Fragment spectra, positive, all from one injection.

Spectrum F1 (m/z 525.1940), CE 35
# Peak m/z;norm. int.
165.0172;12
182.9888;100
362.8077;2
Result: No confident formula. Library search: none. RT 19.8 min.

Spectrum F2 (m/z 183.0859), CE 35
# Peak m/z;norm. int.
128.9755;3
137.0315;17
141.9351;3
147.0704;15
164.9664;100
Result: Reads as inorganic or metal-containing ion. A better scan would help confirm this. Estimated probability 0.78. The spectrum may be mixed. RT 19.9 min.

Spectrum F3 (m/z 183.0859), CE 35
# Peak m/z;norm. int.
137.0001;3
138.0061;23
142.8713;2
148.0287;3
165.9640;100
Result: Reads as inorganic or metal-containing ion. A better scan would help confirm this. Estimated probability 0.78. The spectrum may be mixed. RT 19.8 min.

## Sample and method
Listed for the study as a whole: Petroselinum crispum, blank sample
Mass spectrometer: LTQ-FT (Thermo Fisher Scientific)
Sample metadata: organism: Petroselinum crispum; cultivar: Paramount; tissue: shoot; treatment: greenhouse grown, 15N labeled
Dataset: LC-MS analysis of parsley
